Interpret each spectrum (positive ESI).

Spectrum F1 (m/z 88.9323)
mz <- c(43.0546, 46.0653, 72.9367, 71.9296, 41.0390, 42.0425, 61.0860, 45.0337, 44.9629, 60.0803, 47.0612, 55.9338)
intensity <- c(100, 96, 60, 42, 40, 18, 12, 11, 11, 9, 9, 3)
Reads as iron adduct ion (FeHO2+).

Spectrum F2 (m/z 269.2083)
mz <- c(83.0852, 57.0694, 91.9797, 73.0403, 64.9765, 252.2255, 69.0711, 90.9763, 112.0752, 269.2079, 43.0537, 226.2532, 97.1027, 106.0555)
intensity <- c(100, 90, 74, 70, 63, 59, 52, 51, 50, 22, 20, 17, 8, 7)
Tentative composition C14H30NaO3+. Much of the strong signal is not assigned to this ion.

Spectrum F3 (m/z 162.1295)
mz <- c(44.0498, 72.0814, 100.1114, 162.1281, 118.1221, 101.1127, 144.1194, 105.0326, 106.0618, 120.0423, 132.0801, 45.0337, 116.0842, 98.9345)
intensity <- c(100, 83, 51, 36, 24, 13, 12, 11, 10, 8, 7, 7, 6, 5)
Neutral losses: H2O to 144.1194. Small ions: 100.1114 C6H14N+, 44.0498 C2H6N+.

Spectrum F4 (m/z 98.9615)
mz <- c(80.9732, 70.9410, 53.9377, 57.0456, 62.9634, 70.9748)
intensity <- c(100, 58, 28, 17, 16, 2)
Likely inorganic or metal-containing ion.

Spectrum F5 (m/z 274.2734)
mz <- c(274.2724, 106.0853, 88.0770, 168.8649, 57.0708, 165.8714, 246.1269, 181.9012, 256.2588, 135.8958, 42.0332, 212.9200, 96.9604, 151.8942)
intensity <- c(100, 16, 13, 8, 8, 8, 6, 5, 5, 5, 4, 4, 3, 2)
[M+H]+ of C16H35NO2; probably Lauryldiethanolamine, CCCCCCCCCCCCN(CCO)CCO or a near isomer.

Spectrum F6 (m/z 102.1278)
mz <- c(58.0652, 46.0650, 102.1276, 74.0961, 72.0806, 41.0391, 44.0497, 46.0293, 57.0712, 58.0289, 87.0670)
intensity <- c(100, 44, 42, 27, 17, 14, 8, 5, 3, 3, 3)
[M+H]+ of C6H15N, probably Triethylamine, CCN(CC)CC. Class: Organonitrogen compounds.
Annotated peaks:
41.0391 C3H5+ (C3H11N lost)
44.0497 C2H6N+ (C4H10 lost)
46.0650 C2H8N+ (C4H8 lost)
58.0652 C3H8N+ (C3H8 lost)
72.0806 C4H10N+ (C2H6 lost)
74.0961 C4H12N+ (C2H4 lost)
102.1276 precursor
Structure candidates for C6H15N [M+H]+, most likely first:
0.80 Triethylamine, CCN(CC)CC
0.20 something else

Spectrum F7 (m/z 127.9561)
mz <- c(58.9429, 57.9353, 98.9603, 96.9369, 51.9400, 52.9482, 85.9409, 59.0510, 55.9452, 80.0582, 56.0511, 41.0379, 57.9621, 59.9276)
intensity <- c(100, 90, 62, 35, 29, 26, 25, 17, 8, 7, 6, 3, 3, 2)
Likely inorganic or metal-containing ion.

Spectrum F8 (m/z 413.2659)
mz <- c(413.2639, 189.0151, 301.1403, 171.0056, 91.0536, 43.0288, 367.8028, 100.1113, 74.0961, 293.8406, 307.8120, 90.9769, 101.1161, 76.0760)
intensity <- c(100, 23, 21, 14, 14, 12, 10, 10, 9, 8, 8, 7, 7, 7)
Tentatively Diisooctyl phthalate, CC(C)CCCCCOC(=O)c1ccccc1C(=O)OCCCCCC(C)C or a related isomer (C24H38O4, [M+Na]+).

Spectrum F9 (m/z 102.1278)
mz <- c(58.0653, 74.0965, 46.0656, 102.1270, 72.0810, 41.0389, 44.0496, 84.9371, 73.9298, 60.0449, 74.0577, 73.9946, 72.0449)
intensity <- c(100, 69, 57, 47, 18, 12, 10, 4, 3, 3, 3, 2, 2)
[M+H]+ of C6H15N, probably Triethylamine, CCN(CC)CC. Class: Organonitrogen compounds.
Annotated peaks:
41.0389 C3H5+ (C3H11N lost)
44.0496 C2H6N+ (C4H10 lost)
46.0656 C2H8N+ (C4H8 lost)
58.0653 C3H8N+ (C3H8 lost)
72.0810 C4H10N+ (C2H6 lost)
74.0965 C4H12N+ (C2H4 lost)
102.1270 precursor
Structure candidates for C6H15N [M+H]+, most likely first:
0.80 Triethylamine, CCN(CC)CC
0.20 something else

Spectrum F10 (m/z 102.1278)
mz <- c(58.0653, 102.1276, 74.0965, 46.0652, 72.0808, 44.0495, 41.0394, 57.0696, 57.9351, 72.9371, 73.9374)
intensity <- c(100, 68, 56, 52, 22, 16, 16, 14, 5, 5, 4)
[M+H]+ of C6H15N, probably Triethylamine, CCN(CC)CC. Class: Organonitrogen compounds.
Annotated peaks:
41.0394 C3H5+ (C3H11N lost)
44.0495 C2H6N+ (C4H10 lost)
46.0652 C2H8N+ (C4H8 lost)
57.0696 C4H9+ (C2H7N lost)
58.0653 C3H8N+ (C3H8 lost)
72.0808 C4H10N+ (C2H6 lost)
74.0965 C4H12N+ (C2H4 lost)
102.1276 precursor
Structure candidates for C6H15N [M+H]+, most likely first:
0.80 Triethylamine, CCN(CC)CC
0.20 something else

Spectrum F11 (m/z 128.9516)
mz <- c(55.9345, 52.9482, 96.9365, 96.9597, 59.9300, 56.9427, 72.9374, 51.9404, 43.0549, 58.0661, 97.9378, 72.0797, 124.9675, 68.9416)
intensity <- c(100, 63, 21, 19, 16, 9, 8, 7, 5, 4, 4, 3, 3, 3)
Likely inorganic or metal-containing ion.

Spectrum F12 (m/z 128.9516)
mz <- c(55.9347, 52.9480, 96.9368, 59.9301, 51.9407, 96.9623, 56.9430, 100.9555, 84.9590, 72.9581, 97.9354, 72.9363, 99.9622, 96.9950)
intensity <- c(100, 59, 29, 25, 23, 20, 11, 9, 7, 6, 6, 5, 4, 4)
Likely inorganic or metal-containing ion.

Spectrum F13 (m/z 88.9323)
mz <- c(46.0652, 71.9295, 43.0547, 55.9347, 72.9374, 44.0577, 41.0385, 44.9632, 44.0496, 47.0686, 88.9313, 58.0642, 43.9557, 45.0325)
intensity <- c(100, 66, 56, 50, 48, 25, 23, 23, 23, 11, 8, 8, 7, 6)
Reads as iron adduct ion (FeHO2+).

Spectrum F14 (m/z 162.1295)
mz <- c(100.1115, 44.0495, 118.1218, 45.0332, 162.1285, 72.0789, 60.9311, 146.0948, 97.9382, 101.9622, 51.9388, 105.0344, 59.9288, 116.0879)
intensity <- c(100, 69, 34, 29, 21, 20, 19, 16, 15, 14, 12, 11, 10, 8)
Small ions: 100.1115 C6H14N+, 44.0495 C2H6N+.

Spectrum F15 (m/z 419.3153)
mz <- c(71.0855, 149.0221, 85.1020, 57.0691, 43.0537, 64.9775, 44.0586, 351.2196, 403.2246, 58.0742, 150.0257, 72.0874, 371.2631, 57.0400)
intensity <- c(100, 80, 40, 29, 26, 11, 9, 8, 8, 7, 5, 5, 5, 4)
Tentative composition C26H43O4+. This spectrum alone may not be enough to confirm it.
Annotated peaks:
43.0537 C3H7+
57.0691 C4H9+
71.0855 C5H11+
85.1020 C6H13+
149.0221 C8H5O3+

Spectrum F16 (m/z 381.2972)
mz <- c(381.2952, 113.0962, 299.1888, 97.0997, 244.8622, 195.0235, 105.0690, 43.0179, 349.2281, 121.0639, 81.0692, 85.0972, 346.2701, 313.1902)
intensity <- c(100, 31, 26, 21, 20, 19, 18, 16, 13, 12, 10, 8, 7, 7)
Small ions: 113.0962 C7H13O+, 105.0690 C8H9+, 81.0692 C6H9+, 43.0179 C2H3O+.

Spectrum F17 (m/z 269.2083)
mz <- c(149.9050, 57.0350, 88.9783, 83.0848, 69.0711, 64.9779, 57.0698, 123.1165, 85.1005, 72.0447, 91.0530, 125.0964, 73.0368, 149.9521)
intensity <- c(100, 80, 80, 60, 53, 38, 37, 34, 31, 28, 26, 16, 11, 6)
Small ions: 85.1005 C6H13+, 57.0698 C4H9+.

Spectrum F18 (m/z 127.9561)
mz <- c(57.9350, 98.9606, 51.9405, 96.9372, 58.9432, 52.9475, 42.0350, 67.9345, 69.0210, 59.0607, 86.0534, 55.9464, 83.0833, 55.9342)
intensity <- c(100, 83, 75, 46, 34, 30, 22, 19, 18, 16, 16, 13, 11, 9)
Likely inorganic or metal-containing ion.

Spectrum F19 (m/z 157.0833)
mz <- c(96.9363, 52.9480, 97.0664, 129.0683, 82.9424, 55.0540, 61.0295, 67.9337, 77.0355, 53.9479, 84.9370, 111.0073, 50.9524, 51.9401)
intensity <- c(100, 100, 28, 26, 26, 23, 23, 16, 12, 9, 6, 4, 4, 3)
Likely inorganic or metal-containing ion. A better scan would help confirm this.

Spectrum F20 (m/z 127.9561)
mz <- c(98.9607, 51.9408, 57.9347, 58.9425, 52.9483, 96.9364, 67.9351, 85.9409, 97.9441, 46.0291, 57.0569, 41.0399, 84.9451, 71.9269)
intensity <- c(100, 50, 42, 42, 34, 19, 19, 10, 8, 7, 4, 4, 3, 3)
Likely inorganic or metal-containing ion.

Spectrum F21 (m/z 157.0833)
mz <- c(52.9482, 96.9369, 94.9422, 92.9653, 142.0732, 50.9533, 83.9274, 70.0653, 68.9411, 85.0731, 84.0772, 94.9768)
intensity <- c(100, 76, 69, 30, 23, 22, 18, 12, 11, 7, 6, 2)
Likely inorganic or metal-containing ion.

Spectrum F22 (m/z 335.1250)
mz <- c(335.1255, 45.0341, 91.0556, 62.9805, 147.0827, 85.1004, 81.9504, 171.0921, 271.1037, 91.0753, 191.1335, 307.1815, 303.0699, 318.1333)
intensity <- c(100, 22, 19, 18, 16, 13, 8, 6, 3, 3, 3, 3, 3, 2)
Small ions: 91.0753 C4H11O2+, 85.1004 C6H13+, 45.0341 C2H5O+.

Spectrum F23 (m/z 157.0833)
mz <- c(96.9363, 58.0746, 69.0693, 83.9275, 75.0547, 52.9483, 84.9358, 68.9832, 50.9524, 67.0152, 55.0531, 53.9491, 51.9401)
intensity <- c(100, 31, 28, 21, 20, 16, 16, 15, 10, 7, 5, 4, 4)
Likely inorganic or metal-containing ion. A better scan would help confirm this.

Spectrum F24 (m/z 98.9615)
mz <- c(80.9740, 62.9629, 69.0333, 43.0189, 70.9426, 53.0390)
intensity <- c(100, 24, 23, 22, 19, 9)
Likely inorganic or metal-containing ion.

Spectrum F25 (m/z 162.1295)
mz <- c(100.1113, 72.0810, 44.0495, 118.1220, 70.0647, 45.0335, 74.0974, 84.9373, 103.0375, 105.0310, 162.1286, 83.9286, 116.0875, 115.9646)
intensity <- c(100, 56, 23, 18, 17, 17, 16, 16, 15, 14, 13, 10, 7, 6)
Small ions: 100.1113 C6H14N+, 72.0810 C4H10N+, 44.0495 C2H6N+.

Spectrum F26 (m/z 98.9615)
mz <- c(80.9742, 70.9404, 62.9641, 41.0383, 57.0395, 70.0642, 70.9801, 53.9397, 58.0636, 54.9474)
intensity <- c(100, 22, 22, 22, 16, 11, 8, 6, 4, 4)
Likely inorganic or metal-containing ion.

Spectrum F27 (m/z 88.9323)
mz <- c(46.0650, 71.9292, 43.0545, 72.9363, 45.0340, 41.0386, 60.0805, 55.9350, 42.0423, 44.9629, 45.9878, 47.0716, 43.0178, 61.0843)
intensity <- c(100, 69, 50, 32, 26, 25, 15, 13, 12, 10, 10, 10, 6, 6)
Reads as iron adduct ion (FeHO2+).

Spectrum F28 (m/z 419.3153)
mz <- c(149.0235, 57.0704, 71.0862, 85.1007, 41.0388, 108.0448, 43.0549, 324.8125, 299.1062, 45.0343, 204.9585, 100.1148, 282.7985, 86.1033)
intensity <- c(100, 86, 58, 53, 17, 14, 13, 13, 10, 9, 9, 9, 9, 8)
Tentatively Diisononyl phthalate, CC(C)CCCCCCOC(=O)c1ccccc1C(=O)OCCCCCCC(C)C or a related isomer (C26H42O4, [M+H]+). Class: Benzene and substituted derivatives. A better scan would help confirm this.
Annotated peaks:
41.0388 C3H5+
43.0549 C3H7+
45.0343 C2H5O+
57.0704 C4H9+
71.0862 C5H11+
85.1007 C6H13+
149.0235 C8H5O3+
Structure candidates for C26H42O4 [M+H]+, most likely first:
0.54 Diisononyl phthalate, CC(C)CCCCCCOC(=O)c1ccccc1C(=O)OCCCCCCC(C)C
0.05 Bis(3,5,5-trimethylhexyl) phthalate, CC(CCOC(=O)c1ccccc1C(=O)OCCC(C)CC(C)(C)C)CC(C)(C)C
0.03 bis(2,4-dimethylheptyl) benzene-1,2-dicarboxylate, CCCC(C)CC(C)COC(=O)c1ccccc1C(=O)OCC(C)CC(C)CCC
0.38 something else

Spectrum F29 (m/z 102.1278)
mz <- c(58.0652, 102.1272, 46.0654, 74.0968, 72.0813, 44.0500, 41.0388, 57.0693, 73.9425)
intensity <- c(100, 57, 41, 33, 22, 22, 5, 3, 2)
[M+H]+ of C6H15N, probably Triethylamine, CCN(CC)CC. Class: Organonitrogen compounds.
Annotated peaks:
41.0388 C3H5+ (C3H11N lost)
44.0500 C2H6N+ (C4H10 lost)
46.0654 C2H8N+ (C4H8 lost)
58.0652 C3H8N+ (C3H8 lost)
72.0813 C4H10N+ (C2H6 lost)
74.0968 C4H12N+ (C2H4 lost)
102.1272 precursor
Structure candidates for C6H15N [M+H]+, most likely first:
0.80 Triethylamine, CCN(CC)CC
0.20 something else

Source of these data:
Sample origin: Homo sapiens
MS platform: 6545 Q-TOF LC/MS
Study: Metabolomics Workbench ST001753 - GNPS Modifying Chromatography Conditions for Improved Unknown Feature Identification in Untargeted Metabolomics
